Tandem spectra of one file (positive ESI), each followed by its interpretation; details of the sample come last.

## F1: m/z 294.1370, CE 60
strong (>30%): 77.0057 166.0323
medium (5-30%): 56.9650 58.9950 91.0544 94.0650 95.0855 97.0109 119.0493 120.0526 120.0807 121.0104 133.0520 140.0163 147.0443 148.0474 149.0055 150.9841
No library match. Tentative formulas, best first: C12H24NO5S+, score 0.43. Fragments with one fitting formula: 120.0807 C8H10N+, 95.0855 C7H11+, 94.0650 C6H8N+, 91.0544 C7H7+.

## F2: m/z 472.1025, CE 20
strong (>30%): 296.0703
Ion C18H22N3O10S+, likely [M+H]+ of C18H21N3O10S; structure open. This scan alone may not settle the call.
Fragment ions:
  296.0703: C12H14N3O4S+ loss of C6H8O6
Possible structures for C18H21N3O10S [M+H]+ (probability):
  CC(=O)Nc1ccc(S(=O)(=O)N(c2cc(C)on2)C2OC(C(=O)O)C(O)C(O)C2O)cc1 (in silico) (0.15)
  CC(=O)Nc1ccc(S(=O)(=O)Nc2cc(CC3OC(C(=O)O)C(O)C(O)C3O)on2)cc1 (in silico) (0.03)
  something else (0.82)

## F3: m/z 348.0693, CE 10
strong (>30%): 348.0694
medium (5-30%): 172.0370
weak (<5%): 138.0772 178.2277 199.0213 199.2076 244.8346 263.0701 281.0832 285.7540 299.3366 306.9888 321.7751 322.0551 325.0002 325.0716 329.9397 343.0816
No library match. Formula: undetermined. Losses from the precursor: C6H8O6 to 172.0370. Fragments with one fitting formula: 138.0772 C5H8N5+.

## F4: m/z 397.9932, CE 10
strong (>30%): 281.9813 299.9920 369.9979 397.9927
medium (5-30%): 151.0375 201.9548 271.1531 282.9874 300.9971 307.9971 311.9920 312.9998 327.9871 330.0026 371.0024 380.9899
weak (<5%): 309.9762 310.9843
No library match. Tentative formulas, best first: C13H8N3O10S+, score 0.82. If right, neutral C13H7N3O10S, [M+H]+. Assuming C13H8N3O10S+: assigned ions: 369.9979 C12H8N3O9S+, 327.9871 C10H6N3O8S+, 311.9920 C10H6N3O7S+, 307.9971 C11H6N3O6S+, 299.9920 C9H6N3O7S+, 201.9548 C4N3O5S+. Losses from the precursor: CO to 369.9979, C3H2O3 to 311.9920.

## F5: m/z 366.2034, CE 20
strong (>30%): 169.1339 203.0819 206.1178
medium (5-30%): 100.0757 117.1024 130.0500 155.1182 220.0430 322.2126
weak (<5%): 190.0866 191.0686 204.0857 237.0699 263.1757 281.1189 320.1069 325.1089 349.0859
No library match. Formula: undetermined. Losses from the precursor: CO2 to 322.2126. Fragments with one fitting formula: 169.1339 C9H17N2O+, 155.1182 C8H15N2O+, 130.0500 C5H8NO3+, 117.1024 C5H13N2O+, 100.0757 C5H10NO+.

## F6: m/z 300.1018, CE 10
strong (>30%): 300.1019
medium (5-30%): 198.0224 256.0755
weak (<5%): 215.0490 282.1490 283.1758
Ion C12H18N3O4S+, likely [M+H]+ of C12H17N3O4S; structure open.
Fragment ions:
  300.1019: C12H18N3O4S+ precursor
  256.0755: C10H14N3O3S+ loss of C2H4O
  215.0490: C8H11N2O3S+ loss of C4H7NO
  198.0224: C8H8NO3S+ loss of C4H10N2O

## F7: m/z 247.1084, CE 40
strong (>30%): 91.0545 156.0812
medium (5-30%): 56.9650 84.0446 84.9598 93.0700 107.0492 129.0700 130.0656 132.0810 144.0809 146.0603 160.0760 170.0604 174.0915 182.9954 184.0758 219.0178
Ion C13H15N2O3+, likely [M+H]+ of C13H14N2O3; structure open. This scan alone may not settle the call.
Fragment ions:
  184.0758: C12H10NO+ loss of CH5NO2
  174.0915: C11H12NO+ loss of C2H3NO2
  170.0604: C11H8NO+ loss of C2H7NO2
  160.0760: C10H10NO+ loss of C3H5NO2
  156.0812: C11H10N+ loss of C2H5NO3
  146.0603: C9H8NO+ loss of C4H7NO2
  144.0809: C10H10N+ loss of C3H5NO3
  132.0810: C9H10N+ loss of C4H5NO3
  130.0656: C9H8N+ loss of C4H7NO3
  129.0700: C10H9+ loss of C3H6N2O3
  107.0492: C7H7O+ loss of C6H8N2O2
  93.0700: C7H9+ loss of C6H6N2O3
  91.0545: C7H7+ loss of C6H8N2O3
  84.0446: C4H6NO+ loss of C9H9NO2
Possible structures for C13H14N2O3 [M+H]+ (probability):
  O=C(O)C1Cc2c([nH]c3ccccc23)C(CO)N1 (0.06)
  Antineoplaston A10, O=C1CCC(NC(=O)Cc2ccccc2)C(=O)N1 (0.05)
  N-Acetyltryptophan, CC(=O)NC(Cc1c[nH]c2ccccc12)C(=O)O (0.04)
  something else (0.85)

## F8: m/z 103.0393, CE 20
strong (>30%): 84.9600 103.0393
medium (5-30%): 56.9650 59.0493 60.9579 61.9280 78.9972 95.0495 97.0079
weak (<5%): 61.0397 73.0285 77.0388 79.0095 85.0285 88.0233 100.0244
Composition C4H7O3+; not identified further. This scan alone may not settle the call.

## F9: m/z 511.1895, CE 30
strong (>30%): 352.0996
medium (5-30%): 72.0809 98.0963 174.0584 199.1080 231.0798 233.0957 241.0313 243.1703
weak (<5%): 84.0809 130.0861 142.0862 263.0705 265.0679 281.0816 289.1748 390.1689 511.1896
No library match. Formula: undetermined. Fragments with one fitting formula: 98.0963 C6H12N+, 72.0809 C4H10N+.

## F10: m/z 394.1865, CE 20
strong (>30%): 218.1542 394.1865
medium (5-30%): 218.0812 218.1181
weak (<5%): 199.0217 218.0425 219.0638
Ion C20H28NO7+, likely [M+H]+ of C20H27NO7; structure open.
Fragment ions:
  394.1865: C20H28NO7+ precursor
  218.1542: C14H20NO+ loss of C6H8O6
  218.1181: C13H16NO2+ loss of C7H12O5
  218.0812: C12H12NO3+ loss of C8H16O4

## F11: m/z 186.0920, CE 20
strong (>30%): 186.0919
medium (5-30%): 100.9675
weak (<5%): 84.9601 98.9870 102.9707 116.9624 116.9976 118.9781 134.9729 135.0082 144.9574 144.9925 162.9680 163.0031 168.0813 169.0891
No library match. Formula: undetermined. Losses from the precursor: H2O to 168.0813. Fragments with one fitting formula: 168.0813 C12H10N+.

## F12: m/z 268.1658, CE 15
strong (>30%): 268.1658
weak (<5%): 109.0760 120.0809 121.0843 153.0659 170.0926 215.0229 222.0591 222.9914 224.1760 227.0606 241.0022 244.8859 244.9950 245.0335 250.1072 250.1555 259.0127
Ion C13H22N3O3+, likely [M+H]+ of C13H21N3O3; structure open.

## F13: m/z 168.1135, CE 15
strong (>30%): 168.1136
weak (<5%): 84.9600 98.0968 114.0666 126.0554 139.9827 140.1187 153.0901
Tentative composition C8H14N3O+.
Fragment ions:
  168.1136: C8H14N3O+ precursor
  153.0901: C7H11N3O+•
  140.1187: C7H14N3+ loss of CO
  114.0666: C4H8N3O+ loss of C4H6
  98.0968: C6H12N+ loss of C2H2N2O

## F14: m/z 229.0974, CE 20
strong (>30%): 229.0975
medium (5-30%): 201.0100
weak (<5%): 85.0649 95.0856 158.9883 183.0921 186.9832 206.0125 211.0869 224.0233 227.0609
Composition C13H13N2O2+; not identified further. This ion alone may not settle the call.

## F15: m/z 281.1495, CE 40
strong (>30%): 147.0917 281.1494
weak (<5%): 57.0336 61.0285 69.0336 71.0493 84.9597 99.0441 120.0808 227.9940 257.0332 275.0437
Tentative composition C14H21N2O4+.
Fragment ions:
  281.1494: C14H21N2O4+ precursor
  147.0917: C9H11N2+ loss of C5H10O4

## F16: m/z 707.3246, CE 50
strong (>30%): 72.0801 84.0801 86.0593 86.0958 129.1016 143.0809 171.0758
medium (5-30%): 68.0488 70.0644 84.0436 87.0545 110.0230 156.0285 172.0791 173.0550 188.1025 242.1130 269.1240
Tentative composition C32H47N6O12+.
Fragment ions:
  242.1130: C10H16N3O4+
  188.1025: C7H14N3O3+
  171.0758: C7H11N2O3+
  156.0285: C6H6NO4+
  143.0809: C6H11N2O2+
  129.1016: C6H13N2O+
  110.0230: C5H4NO2+
  86.0958: C5H12N+
  86.0593: C4H8NO+
  84.0801: C5H10N+
  72.0801: C4H10N+
  70.0644: C4H8N+
  68.0488: C4H6N+

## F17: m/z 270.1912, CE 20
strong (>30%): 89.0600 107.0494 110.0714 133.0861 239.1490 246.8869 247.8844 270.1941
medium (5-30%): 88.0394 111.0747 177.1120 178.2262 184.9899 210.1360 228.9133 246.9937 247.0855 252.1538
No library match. Formula: undetermined. Losses from the precursor: CH5N to 239.1490. Fragments with one fitting formula: 110.0714 C5H8N3+.

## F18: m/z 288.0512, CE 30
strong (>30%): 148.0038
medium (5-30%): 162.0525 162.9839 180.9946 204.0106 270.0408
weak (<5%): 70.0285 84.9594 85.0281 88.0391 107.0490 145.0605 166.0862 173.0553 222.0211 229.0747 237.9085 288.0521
Ion C9H15NNaO6S+, likely [M+Na]+ of C9H15NO6S; structure open.
Fragment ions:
  288.0521: C9H15NNaO6S+ precursor
  270.0408: C9H13NNaO5S+ loss of H2O
  162.0525: C7H9NNaO2+ loss of C2H6O4S
  107.0490: C7H7O+ loss of C2H8NNaO5S

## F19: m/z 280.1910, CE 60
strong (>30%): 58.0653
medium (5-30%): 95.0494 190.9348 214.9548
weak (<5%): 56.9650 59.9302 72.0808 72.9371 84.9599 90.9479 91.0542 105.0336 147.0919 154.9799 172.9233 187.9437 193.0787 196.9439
[M+H]+ of C16H25NO3; a weak lead is Axomadol, COc1cccc(C2(O)CC(O)CCC2CN(C)C)c1 or something close to it.
Fragment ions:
  105.0336: C7H5O+ loss of C9H21NO2
  95.0494: C6H7O+ loss of C10H19NO2
  58.0653: C3H8N+
Possible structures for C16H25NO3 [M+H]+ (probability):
  Axomadol, COc1cccc(C2(O)CC(O)CCC2CN(C)C)c1 (0.37)
  something else (0.63)

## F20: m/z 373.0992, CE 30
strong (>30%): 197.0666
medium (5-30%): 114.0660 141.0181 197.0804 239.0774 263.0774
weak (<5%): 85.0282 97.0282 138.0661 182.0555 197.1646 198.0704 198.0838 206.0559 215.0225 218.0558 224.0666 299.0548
Ion C13H17N4O9+, likely [M+H]+ of C13H16N4O9; structure open. This scan alone may not settle the call.
Fragment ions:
  197.0804: C10H13O4+ loss of C3H4N4O5
  197.0666: C7H9N4O3+ loss of C6H8O6
  141.0181: C6H5O4+
  114.0660: C4H8N3O+

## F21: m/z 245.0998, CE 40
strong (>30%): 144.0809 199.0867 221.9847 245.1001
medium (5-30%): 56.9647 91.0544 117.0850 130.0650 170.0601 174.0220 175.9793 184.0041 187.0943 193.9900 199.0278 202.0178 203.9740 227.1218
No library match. Formula: undetermined. Fragments with one fitting formula: 91.0544 C7H7+.

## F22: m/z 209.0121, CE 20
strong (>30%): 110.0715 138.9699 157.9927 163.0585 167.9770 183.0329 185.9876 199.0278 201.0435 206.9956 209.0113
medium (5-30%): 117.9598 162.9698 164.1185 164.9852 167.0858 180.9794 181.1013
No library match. Formula: undetermined. Losses from the precursor: C2H6O to 162.9698.

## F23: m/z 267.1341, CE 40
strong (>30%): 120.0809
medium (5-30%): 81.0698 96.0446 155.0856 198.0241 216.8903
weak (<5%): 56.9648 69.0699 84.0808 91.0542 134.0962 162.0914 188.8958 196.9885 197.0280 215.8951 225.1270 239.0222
Tentative composition C13H19N2O4+. Class: Carboxylic acids and derivatives.
Fragment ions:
  162.0914: C10H12NO+ loss of C3H7NO3
  155.0856: C12H11+ loss of CH8N2O4
  134.0962: C9H12N+ loss of C4H7NO4
  120.0809: C8H10N+ loss of C5H9NO4
  96.0446: C5H6NO+ loss of C8H13NO3
  91.0542: C7H7+ loss of C6H12N2O4
  84.0808: C5H10N+ loss of C8H9NO4
  81.0698: C6H9+ loss of C7H10N2O4

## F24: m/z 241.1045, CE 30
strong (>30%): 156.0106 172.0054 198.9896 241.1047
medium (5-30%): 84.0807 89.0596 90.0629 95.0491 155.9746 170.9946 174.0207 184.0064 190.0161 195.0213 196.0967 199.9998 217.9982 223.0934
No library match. Formula: undetermined. Losses from the precursor: H2O to 223.0934. Fragments with one fitting formula: 89.0596 C4H9O2+, 84.0807 C5H10N+.

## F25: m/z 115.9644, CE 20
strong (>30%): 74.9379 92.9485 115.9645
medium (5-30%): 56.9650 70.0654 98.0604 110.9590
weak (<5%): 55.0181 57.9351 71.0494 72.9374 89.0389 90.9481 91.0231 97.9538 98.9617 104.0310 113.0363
Reads as inorganic or metal-containing ion.

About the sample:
Organism listed for the study: Homo sapiens
Dataset: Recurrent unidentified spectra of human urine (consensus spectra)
